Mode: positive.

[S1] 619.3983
strong (>30%): 95.0859 [C7H11+] 147.0439 [C9H7O2+] 165.0546 [C9H9O3+]
medium (5-30%): 81.0704 [C6H9+] 107.0858 [C8H11+] 119.0493 [C8H7O+] 121.1012 [C9H13+] 177.1636 [C13H21+] 203.1792 [C15H23+] 437.3407 [C30H45O2+ (loss of C9H10O4)]
-> [M+H]+ of C39H54O6; a weak lead is 3-O-cis-Coumaroylmaslinic acid, CC1(C)CCC2(C(=O)O)CCC3(C)C(=CCC4C5(C)CC(O)C(OC(=O)C=Cc6ccc(O)cc6)C(C)(C)C5CCC43C)C2C1 or something close to it. Class: Prenol lipids. Collision energy 27.5.
Possible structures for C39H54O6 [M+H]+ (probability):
12% 3-O-cis-Coumaroylmaslinic acid, CC1(C)CCC2(C(=O)O)CCC3(C)C(=CCC4C5(C)CC(O)C(OC(=O)C=Cc6ccc(O)cc6)C(C)(C)C5CCC43C)C2C1
7% CC1CCC2(C(=O)O)CCC3(C)C(=CCC4C5(C)CC(O)C(OC(=O)C=Cc6ccc(O)cc6)C(C)(C)C5CCC43C)C2C1C
3% coumaroylhederagenin, CC1(C)CCC2(C(=O)O)CCC3(C)C(=CCC4C5(C)CCC(O)C(C)(COC(=O)C=Cc6ccc(O)cc6)C5CCC43C)C2C1
78% other

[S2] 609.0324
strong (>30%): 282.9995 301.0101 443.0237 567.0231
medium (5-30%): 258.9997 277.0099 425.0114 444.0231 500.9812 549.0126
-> Neutral losses: C2H2O to 567.0231, C2H4O2 to 549.0126. Collision energy 27.5.

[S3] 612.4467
strong (>30%): 67.0549 [C5H7+] 79.0548 [C6H7+] 81.0340 [C5H5O+] 81.0704 [C6H9+] 91.0545 [C7H7+] 93.0703 [C7H9+] 95.0859 [C7H11+] 267.1588 [C15H23O4+] 335.2578 [C21H35O3+] 527.3724 [C33H51O5+ (loss of CH11NO3)]
-> Likely formula C34H58O8 ([M+NH4]+, ion C34H62NO8+). Collision energy 27.5.

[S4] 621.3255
strong (>30%): 79.0548 [C6H7+] 81.0340 [C5H5O+] 81.0704 [C6H9+] 91.0547 [C7H7+] 95.0495 [C6H7O+] 105.0701 [C8H9+] 193.1221 [C12H17O2+] 211.1326 [C12H19O3+] 621.3259 [precursor]
medium (5-30%): 67.0549 [C5H7+]
-> Best ion formula, uncertain: C33H49O11+. Collision energy 27.5.

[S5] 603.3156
strong (>30%): 67.0549 [C5H7+] 79.0548 [C6H7+] 81.0340 [C5H5O+] 81.0704 [C6H9+] 91.0547 [C7H7+] 93.0703 [C7H9+] 95.0496 [C6H7O+] 301.1426 585.3044 [C33H45O9+ (loss of H2O)] 603.3154 [precursor]
-> Best ion formula, uncertain: C33H47O10+. Collision energy 27.5.

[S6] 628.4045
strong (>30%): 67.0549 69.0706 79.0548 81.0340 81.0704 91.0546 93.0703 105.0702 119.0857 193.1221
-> Fragments with one fitting formula: 119.0857 C9H11+, 105.0702 C8H9+, 93.0703 C7H9+, 91.0546 C7H7+, 81.0704 C6H9+, 81.0340 C5H5O+, 79.0548 C6H7+. Possible markers: 91.0546 (benzyl or tropylium). Collision energy 27.5.

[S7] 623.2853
strong (>30%): 623.2852 [precursor]
medium (5-30%): 271.1690 [C18H23O2+] 405.2072 417.1650 [C33H21+] 431.1825 432.1937 433.2007 [C27H29O5+ (loss of C9H10N4O)] 519.2385 [C32H31N4O3+ (loss of C4H8O3)] 563.2647 [C34H35N4O4+ (loss of C2H4O2)] 579.2596 [C34H35N4O5+ (loss of C2H4O)]
-> Best ion formula, uncertain: C36H39N4O6+. Collision energy 27.5.

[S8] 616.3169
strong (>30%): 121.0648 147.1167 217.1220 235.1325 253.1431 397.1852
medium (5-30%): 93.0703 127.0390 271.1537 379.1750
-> Fragments with one fitting formula: 147.1167 C11H15+, 127.0390 C6H7O3+, 121.0648 C8H9O+, 93.0703 C7H9+. Collision energy 27.5.

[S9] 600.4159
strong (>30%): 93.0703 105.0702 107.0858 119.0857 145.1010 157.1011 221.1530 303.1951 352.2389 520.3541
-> Fragments with one fitting formula: 157.1011 C12H13+, 145.1010 C11H13+, 119.0857 C9H11+, 107.0858 C8H11+, 105.0702 C8H9+, 93.0703 C7H9+. Collision energy 27.5.

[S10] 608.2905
strong (>30%): 71.0498 [C4H7O+] 145.0858 [C7H13O3+]
medium (5-30%): 127.0754 [C7H11O2+] 131.0702 [C6H11O3+] 133.0649 [C9H9O+] 137.0596 [C8H9O2+] 165.0911 [C10H13O2+] 191.0911 [C8H15O5+] 257.1381 [C13H21O5+] 335.1332 [C14H23O9+]
-> Best ion formula, uncertain: C27H46NO14+. Collision energy 27.5.

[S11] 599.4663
strong (>30%): 67.0550 [C5H7+] 81.0705 [C6H9+] 95.0860 [C7H11+] 599.4655 [precursor]
medium (5-30%): 79.0548 [C6H7+] 91.0547 [C7H7+] 93.0703 [C7H9+] 105.0702 [C8H9+] 107.0858 [C8H11+] 119.0857 [C9H11+]
-> Best ion formula, uncertain: C38H63O5+. Collision energy 27.5.

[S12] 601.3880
strong (>30%): 147.0439 [C9H7O2+]
medium (5-30%): 91.0547 [C7H7+] 95.0860 [C7H11+] 107.0858 [C8H11+] 119.0493 [C8H7O+] 121.1012 [C9H13+] 135.1167 [C10H15+] 177.1636 [C13H21+] 203.1792 [C15H23+] 437.3409 [C30H45O2+ (loss of C9H8O3)]
-> Likely formula C39H52O5 ([M+H]+, ion C39H53O5+). Collision energy 27.5.
Possible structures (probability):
6% 3-O-cis-Coumaroylmaslinic acid, CC1(C)CCC2(C(=O)O)CCC3(C)C(=CCC4C5(C)CC(O)C(OC(=O)C=Cc6ccc(O)cc6)C(C)(C)C5CCC43C)C2C1 as [M+H-H2O]+
6% CC1(C)CCC23CCC4(C)C5(C)CCC6C(C)(C)C(OC(=O)C=Cc7ccc(O)cc7)CCC6(C)C5C=CC4(OC2=O)C3C1 as [M+H]+ (in silico)
5% CC1CCC2(C(=O)O)CCC3(C)C(=CCC4C5(C)CC(O)C(OC(=O)C=Cc6ccc(O)cc6)C(C)(C)C5CCC43C)C2C1C as [M+H-H2O]+
83% other

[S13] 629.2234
strong (>30%): 441.1923 541.2079 [C30H29N4O6+ (loss of C3H4O3)] 569.2021 [C31H29N4O7+ (loss of C2H4O2)] 597.1965 629.2224 [precursor]
medium (5-30%): 425.1624 439.1353 453.1533 467.1711 468.1787
-> Best ion formula, uncertain: C33H33N4O9+. Collision energy 27.5.

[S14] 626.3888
strong (>30%): 67.0550 [C5H7+] 79.0548 [C6H7+] 81.0341 [C5H5O+] 81.0705 [C6H9+] 91.0547 [C7H7+] 93.0703 [C7H9+] 193.1222 [C12H17O2+] 211.1326 [C12H19O3+] 285.1693 [C15H25O5+] 493.2785 [C27H41O8+ (loss of C6H15NO2)]
-> Likely formula C33H52O10 ([M+NH4]+, ion C33H56NO10+). Collision energy 27.5.

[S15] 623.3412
strong (>30%): 67.0549 [C5H7+] 79.0548 [C6H7+] 81.0340 [C5H5O+] 81.0704 [C6H9+] 91.0546 [C7H7+] 93.0703 [C7H9+] 211.1324 [C12H19O3+] 461.2892 [C27H41O6+ (loss of C6H10O5)] 623.3411 [precursor]
medium (5-30%): 193.1221 [C12H17O2+]
-> Best ion formula, uncertain: C33H51O11+. Collision energy 27.5.

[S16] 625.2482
strong (>30%): 193.0494 [C10H9O4+]
medium (5-30%): 81.0704 [C6H9+] 93.0703 [C7H9+] 105.0701 [C8H9+] 121.0650 [C8H9O+] 133.0284 [C8H5O2+] 147.1166 [C11H15+] 217.1220 [C14H17O2+] 235.1326 [C14H19O3+] 253.1432 [C14H21O4+]
-> Best ion formula, uncertain: C30H41O14+. Collision energy 27.5.

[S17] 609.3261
strong (>30%): 67.0549 [C5H7+] 79.0548 [C6H7+] 81.0341 [C5H5O+] 81.0705 [C6H9+] 91.0546 [C7H7+] 93.0703 [C7H9+] 107.0858 [C8H11+] 135.1167 [C10H15+] 211.1326 [C12H19O3+] 609.3256 [precursor]
-> Best ion formula, uncertain: C32H49O11+. Collision energy 27.5.

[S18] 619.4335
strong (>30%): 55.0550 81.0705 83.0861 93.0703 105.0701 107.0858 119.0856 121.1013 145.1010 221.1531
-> Fragments with one fitting formula: 145.1010 C11H13+, 121.1013 C9H13+, 119.0856 C9H11+, 107.0858 C8H11+, 105.0701 C8H9+, 93.0703 C7H9+, 83.0861 C6H11+, 81.0705 C6H9+. Candidate ion formulas, none certain: C33H64O8P+ (90% of fragment height); C40H59O5+ (90% of fragment height). Collision energy 27.5.

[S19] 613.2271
strong (>30%): 167.0702 [C9H11O3+] 181.0494 [C9H9O4+] 613.2271 [precursor]
medium (5-30%): 117.0700 [C9H9+] 123.0442 [C7H7O2+] 137.0596 [C8H9O2+] 145.0647 [C10H9O+] 173.0597 [C11H9O2+] 385.1276 [C21H21O7+] 417.1539 [C22H25O8+ (loss of C10H12O4)]
-> Best ion formula, uncertain: C32H37O12+. Collision energy 27.5.

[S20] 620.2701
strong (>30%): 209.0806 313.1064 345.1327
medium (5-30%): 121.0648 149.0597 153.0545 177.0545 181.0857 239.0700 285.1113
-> Fragments with one fitting formula: 153.0545 C8H9O3+, 121.0648 C8H9O+. Collision energy 27.5.

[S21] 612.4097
strong (>30%): 67.0549 [C5H7+] 79.0548 [C6H7+] 81.0341 [C5H5O+] 81.0704 [C6H9+] 91.0547 [C7H7+] 93.0703 [C7H9+] 105.0701 [C8H9+] 211.1325 [C12H19O3+] 285.1693 [C15H25O5+] 479.2997 [C27H43O7+ (loss of C6H15NO2)]
-> Best ion formula, uncertain: C33H58NO9+. Collision energy 27.5.

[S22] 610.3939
strong (>30%): 67.0549 [C5H7+] 81.0705 [C6H9+] 211.1326 [C12H19O3+] 285.1692 [C15H25O5+] 291.1949 [C18H27O3+] 365.2317 [C21H33O5+] 575.3566 [C33H51O8+ (loss of H2O + NH3)]
medium (5-30%): 79.0548 [C6H7+] 81.0341 [C5H5O+] 93.0703 [C7H9+]
-> Likely formula C33H52O9 ([M+NH4]+, ion C33H56NO9+). Collision energy 27.5.

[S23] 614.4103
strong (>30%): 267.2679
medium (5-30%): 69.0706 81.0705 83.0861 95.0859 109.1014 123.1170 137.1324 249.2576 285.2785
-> Fragments with one fitting formula: 137.1324 C10H17+, 123.1170 C9H15+, 109.1014 C8H13+, 95.0859 C7H11+, 83.0861 C6H11+, 81.0705 C6H9+. Candidate ion formulas, none certain: C29H60NO12+ (75% of fragment height). Collision energy 27.5.

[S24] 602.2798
strong (>30%): 167.0701 [C9H11O3+] 405.1903 [C22H29O7+ (loss of C6H15NO6)]
medium (5-30%): 107.0494 [C7H7O+] 131.0490 [C9H7O+] 133.0647 [C9H9O+] 161.0596 [C10H9O2+] 163.0752 [C10H11O2+] 193.0857 [C11H13O3+] 355.1536 387.1795
-> [M+NH4]+ of C28H40O13; a weak lead is COc1cc(CC(CO)C(COC2OC(CO)C(O)C(O)C2O)Cc2cc(OC)c(O)c(OC)c2)cc(OC)c1O or something close to it. Collision energy 27.5.
Possible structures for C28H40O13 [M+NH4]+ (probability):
23% COc1cc(CC(CO)C(COC2OC(CO)C(O)C(O)C2O)Cc2cc(OC)c(O)c(OC)c2)cc(OC)c1O
4% COCC(Cc1cc(OC)c(O)c(OC)c1)C(COC1OC(CO)C(O)C(O)C1O)Cc1cc(O)c(O)c(OC)c1
3% COc1cc(CC(CO)C(CO)Cc2cc(OC)c(OC3OC(CO)C(O)C(O)C3O)c(OC)c2)cc(OC)c1O
70% other

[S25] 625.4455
strong (>30%): 67.0549 [C5H7+] 69.0706 [C5H9+] 79.0548 [C6H7+] 81.0704 [C6H9+] 91.0547 [C7H7+] 93.0703 [C7H9+] 105.0701 [C8H9+] 119.0856 [C9H11+] 607.4350 [C39H59O5+ (loss of H2O)] 625.4446 [precursor]
-> Best ion formula, uncertain: C39H61O6+. Collision energy 27.5.

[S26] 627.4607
strong (>30%): 67.0550 [C5H7+] 79.0548 [C6H7+] 81.0704 [C6H9+] 93.0703 [C7H9+] 95.0860 [C7H11+] 105.0702 [C8H9+] 107.0858 [C8H11+] 275.2001 [C18H27O2+] 609.4504 [C39H61O5+ (loss of H2O)] 627.4599 [precursor]
-> Best ion formula, uncertain: C39H63O6+. Collision energy 27.5.

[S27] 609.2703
strong (>30%): 609.2698 [precursor]
medium (5-30%): 67.0550 [C5H7+] 79.0549 [C6H7+] 81.0705 [C6H9+] 93.0703 [C7H9+] 476.2164 485.2350 [C32H29N4O+ (loss of C3H8O5)] 531.2391 [C33H31N4O3+ (loss of C2H6O3)] 549.2452 591.2601 [C35H35N4O5+ (loss of H2O)]
-> Best ion formula, uncertain: C35H37N4O6+. Collision energy 27.5.

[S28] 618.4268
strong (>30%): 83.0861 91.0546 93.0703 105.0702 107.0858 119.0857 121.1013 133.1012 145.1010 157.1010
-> Fragments with one fitting formula: 157.1010 C12H13+, 145.1010 C11H13+, 133.1012 C10H13+, 121.1013 C9H13+, 119.0857 C9H11+, 107.0858 C8H11+, 105.0702 C8H9+, 93.0703 C7H9+, 91.0546 C7H7+, 83.0861 C6H11+. Possible markers: 91.0546 (benzyl or tropylium). Candidate ion formulas, none certain: C36H61NO5P+ (95% of fragment height). Collision energy 27.5.

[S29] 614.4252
strong (>30%): 67.0549 [C5H7+] 79.0548 [C6H7+] 81.0341 [C5H5O+] 81.0705 [C6H9+] 91.0546 [C7H7+] 93.0703 [C7H9+] 95.0860 [C7H11+] 105.0701 [C8H9+] 193.1223 [C12H17O2+] 211.1325 [C12H19O3+]
-> Likely formula C33H56O9 ([M+NH4]+, ion C33H60NO9+). Collision energy 27.5.

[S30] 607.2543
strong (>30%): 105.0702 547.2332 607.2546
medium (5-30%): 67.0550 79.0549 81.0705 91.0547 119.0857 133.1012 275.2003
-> Neutral losses: C2H4O2 to 547.2332. Fragments with one fitting formula: 133.1012 C10H13+, 119.0857 C9H11+, 105.0702 C8H9+, 91.0547 C7H7+, 81.0705 C6H9+, 79.0549 C6H7+. Possible markers: 91.0547 (benzyl or tropylium). Candidate ion formulas, none certain: C34H39O10+ (90% of fragment height). Collision energy 27.5.

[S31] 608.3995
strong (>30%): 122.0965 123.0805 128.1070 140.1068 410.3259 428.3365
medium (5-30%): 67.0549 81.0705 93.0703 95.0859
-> Neutral losses: C6H12O6 to 428.3365. Candidate ion formulas, none certain: C30H58NO11+ (89% of fragment height). Assuming C30H58NO11+: peaks explained: 428.3365 C24H46NO5+, 410.3259 C24H44NO4+, 123.0805 C8H11O+, 95.0859 C7H11+, 93.0703 C7H9+, 81.0705 C6H9+, 67.0549 C5H7+. Collision energy 27.5.

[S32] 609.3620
strong (>30%): 67.0549 [C5H7+] 79.0548 [C6H7+] 81.0340 [C5H5O+] 81.0704 [C6H9+] 91.0546 [C7H7+] 109.1014 [C8H13+] 193.1221 [C12H17O2+] 211.1325 [C12H19O3+] 439.2680 [C24H39O7+ (loss of C9H14O3)] 609.3622 [precursor]
-> Best ion formula, uncertain: C33H53O10+. Collision energy 27.5.

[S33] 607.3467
strong (>30%): 67.0549 [C5H7+] 79.0548 [C6H7+] 81.0340 [C5H5O+] 81.0704 [C6H9+] 91.0546 [C7H7+] 93.0703 [C7H9+] 607.3476 [precursor]
medium (5-30%): 69.0706 [C5H9+] 107.0858 [C8H11+] 149.1324 [C11H17+]
-> Best ion formula, uncertain: C33H51O10+. Collision energy 27.5.

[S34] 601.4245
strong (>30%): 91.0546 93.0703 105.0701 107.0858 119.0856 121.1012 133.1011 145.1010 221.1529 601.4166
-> Fragments with one fitting formula: 145.1010 C11H13+, 133.1011 C10H13+, 121.1012 C9H13+, 119.0856 C9H11+, 107.0858 C8H11+, 105.0701 C8H9+, 93.0703 C7H9+, 91.0546 C7H7+. Possible markers: 91.0546 (benzyl or tropylium). Collision energy 27.5.

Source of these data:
Organism listed for the study: Quercus aliena var. acutiserrata
MS platform: Q Exactive
Title: Reference metabolome of Quercus aliena var. acutiserrata, several tissues, redundant spectra removed
